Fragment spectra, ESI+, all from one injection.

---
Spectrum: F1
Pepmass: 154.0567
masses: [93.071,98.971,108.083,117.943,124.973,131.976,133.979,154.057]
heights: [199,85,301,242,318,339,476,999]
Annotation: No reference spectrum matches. No confident formula. Eluted at 1.3 min.

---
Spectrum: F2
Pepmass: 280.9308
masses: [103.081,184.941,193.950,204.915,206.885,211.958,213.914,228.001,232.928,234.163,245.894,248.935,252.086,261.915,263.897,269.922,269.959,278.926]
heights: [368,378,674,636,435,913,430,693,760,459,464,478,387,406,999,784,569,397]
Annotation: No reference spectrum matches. No confident formula. Mass differences fit H2O + NH3 to 245.894, CH4S to 232.928. Eluted at 1.4 min.

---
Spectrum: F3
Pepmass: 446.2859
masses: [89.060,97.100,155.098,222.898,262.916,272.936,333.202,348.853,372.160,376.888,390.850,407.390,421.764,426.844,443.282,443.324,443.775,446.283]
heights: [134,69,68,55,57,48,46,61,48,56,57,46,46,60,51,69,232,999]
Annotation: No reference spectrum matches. No confident formula. Eluted at 6.5 min.

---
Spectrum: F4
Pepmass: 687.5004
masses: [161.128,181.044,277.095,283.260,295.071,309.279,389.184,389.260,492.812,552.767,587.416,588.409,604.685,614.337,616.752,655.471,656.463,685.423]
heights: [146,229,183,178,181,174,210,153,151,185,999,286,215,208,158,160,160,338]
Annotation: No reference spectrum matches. No confident formula. Mass differences fit CH5N to 656.463, CH4O to 655.471. Eluted at 8.7 min.

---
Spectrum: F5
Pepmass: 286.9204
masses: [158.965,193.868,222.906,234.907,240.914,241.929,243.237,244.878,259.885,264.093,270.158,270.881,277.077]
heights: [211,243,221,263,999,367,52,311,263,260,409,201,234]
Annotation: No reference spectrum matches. No confident formula. Mass differences fit CH2O2 to 240.914, CH2O2 + H2O to 222.906. Eluted at 8.8 min.

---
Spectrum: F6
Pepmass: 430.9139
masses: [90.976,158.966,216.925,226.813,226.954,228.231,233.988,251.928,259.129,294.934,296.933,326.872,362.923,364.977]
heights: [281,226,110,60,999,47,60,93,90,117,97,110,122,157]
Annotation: Reads as inorganic or metal-containing ion. Confidence 0.80. Eluted at 9.7 min.

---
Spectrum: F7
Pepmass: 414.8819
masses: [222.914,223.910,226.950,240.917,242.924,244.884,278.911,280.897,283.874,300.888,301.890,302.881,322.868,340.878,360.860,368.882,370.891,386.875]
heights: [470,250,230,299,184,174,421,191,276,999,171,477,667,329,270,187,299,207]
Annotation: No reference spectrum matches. No confident formula. Mass differences fit CO2 to 370.891, C2H2O3 to 340.878. Eluted at 9.9 min.

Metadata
Sample origin: Homo sapiens
Mass spectrometer: maXis
Clinical group: healthy
Material: facial skin swab
Method: C18 reverse phase, ESI positive, maXis
Extract: ethanol-water 1:1
Study: Shiseido skin samples
